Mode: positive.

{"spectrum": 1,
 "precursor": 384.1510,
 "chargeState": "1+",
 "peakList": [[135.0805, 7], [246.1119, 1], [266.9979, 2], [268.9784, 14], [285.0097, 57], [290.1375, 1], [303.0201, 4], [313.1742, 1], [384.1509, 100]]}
Reads as siloxane background ion. It comes off at 8.4 min.

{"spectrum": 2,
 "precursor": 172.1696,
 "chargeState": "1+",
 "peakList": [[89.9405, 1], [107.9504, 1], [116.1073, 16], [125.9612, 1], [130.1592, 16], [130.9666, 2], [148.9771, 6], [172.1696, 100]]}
[M+H]+ of C10H21NO; best candidate, uncertain: N,N-Dibutylacetamide, CCCCN(CCCC)C(C)=O. Likely class: Carboxylic acids and derivatives. It comes off at 8.4 min.
Ranked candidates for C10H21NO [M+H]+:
  N,N-Dibutylacetamide, CCCCN(CCCC)C(C)=O, p=0.65
  something else, p=0.35
Assigned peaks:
  172.1696: precursor
  130.1592: C8H20N+ loss of C2H2O
  116.1073: C6H14NO+ loss of C4H8

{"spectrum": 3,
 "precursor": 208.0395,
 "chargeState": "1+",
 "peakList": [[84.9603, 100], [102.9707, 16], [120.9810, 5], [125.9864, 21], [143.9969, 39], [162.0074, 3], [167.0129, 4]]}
Reads as calcium adduct ion (CaC7H10N3O2+). It comes off at 8.6 min.

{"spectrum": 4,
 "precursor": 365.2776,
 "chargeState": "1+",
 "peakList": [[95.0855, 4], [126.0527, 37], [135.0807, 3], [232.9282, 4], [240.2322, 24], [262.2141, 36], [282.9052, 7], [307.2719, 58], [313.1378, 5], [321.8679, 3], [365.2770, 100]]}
Composition C19H38N2NaO3+; not identified further. Likely class: Carboxylic acids and derivatives. It comes off at 8.6 min.
Assigned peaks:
  365.2770: precursor
  262.2141: C15H29NNaO+
  240.2322: C15H30NO+
  135.0807: C9H11O+
  126.0527: C4H9NNaO2+
  95.0855: C7H11+

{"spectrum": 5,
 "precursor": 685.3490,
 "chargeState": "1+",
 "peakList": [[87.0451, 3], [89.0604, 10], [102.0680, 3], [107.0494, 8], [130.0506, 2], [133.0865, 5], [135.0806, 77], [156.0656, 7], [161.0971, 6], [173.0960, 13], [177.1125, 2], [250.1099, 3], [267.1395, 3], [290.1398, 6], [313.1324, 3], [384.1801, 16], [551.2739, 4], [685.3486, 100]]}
C40H49N2O8+; most likely C40H48N2O8 as [M+H]+. No structure assigned. Likely class: Benzene and substituted derivatives. It comes off at 8.7 min.
Ranked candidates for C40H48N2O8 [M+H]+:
  CC(C)(c1ccc(O)cc1)c1ccc(OCC(O)CNC(=O)CCC(=O)NCC(O)COc2ccc(C(C)(C)c3ccc(O)cc3)cc2)cc1 (in silico), p=0.22
  something else, p=0.78
Assigned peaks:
  685.3486: precursor
  384.1801: C19H28O8+•
  290.1398: C16H20NO4+
  173.0960: C12H13O+
  161.0971: C11H13O+
  156.0656: C7H10NO3+
  135.0806: C9H11O+
  107.0494: C7H7O+
  87.0451: C4H7O2+

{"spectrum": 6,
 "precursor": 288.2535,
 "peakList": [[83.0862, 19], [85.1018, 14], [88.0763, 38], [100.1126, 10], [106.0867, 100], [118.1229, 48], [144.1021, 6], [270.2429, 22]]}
[M+H]+ of C16H33NO3; probably Lauryl diethanolamide, CCCCCCCCCCCC(=O)N(CCO)CCO or a near isomer. Likely class: Fatty Acyls. It comes off at 8.9 min.
Ranked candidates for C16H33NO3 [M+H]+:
  Lauryl diethanolamide, CCCCCCCCCCCC(=O)N(CCO)CCO, p=0.89
  something else, p=0.11
Assigned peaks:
  270.2429: C16H32NO2+ loss of H2O
  144.1021: C7H14NO2+
  118.1229: C6H16NO+
  106.0867: C4H12NO2+
  100.1126: C6H14N+
  88.0763: C4H10NO+
  85.1018: C6H13+
  83.0862: C6H11+

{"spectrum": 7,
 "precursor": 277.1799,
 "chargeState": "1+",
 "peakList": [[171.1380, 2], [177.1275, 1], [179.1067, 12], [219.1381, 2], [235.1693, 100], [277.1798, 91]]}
C17H25O3+; most likely C17H24O3 as [M+H]+. No structure assigned. It comes off at 9.0 min.
Ranked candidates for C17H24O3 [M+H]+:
  (3,6-ditert-butyl-2-formylphenyl) acetate, CC(=O)Oc1c(C(C)(C)C)ccc(C(C)(C)C)c1C=O, p=0.09
  (2,6-ditert-butyl-4-formylphenyl) acetate, CC(=O)Oc1c(C(C)(C)C)cc(C=O)cc1C(C)(C)C, p=0.04
  CC(=O)OC=C1C=C(C(C)(C)C)C(=O)C(C(C)(C)C)=C1, p=0.03
  something else, p=0.84
Assigned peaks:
  277.1798: precursor
  235.1693: C15H23O2+ loss of C2H2O
  179.1067: C11H15O2+ loss of C6H10O

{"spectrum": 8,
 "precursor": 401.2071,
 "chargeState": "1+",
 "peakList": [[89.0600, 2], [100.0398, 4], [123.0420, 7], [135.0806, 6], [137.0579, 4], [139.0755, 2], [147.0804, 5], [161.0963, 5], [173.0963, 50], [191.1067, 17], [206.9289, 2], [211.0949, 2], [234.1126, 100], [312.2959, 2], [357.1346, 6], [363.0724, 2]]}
C22H29N2O5+; most likely C22H28N2O5 as [M+H]+. No structure assigned. It comes off at 9.1 min.
Ranked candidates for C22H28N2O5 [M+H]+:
  CC(Cc1ccc(OCC2CNC(=O)O2)cc1)NCC(O)COc1ccccc1 (in silico), p=0.20
  something else, p=0.80
Assigned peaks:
  234.1126: C13H16NO3+
  191.1067: C12H15O2+
  173.0963: C12H13O+
  161.0963: C11H13O+
  147.0804: C10H11O+
  135.0806: C9H11O+
  100.0398: C4H6NO2+

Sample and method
MS platform: Q Exactive
Run type: blank
Project: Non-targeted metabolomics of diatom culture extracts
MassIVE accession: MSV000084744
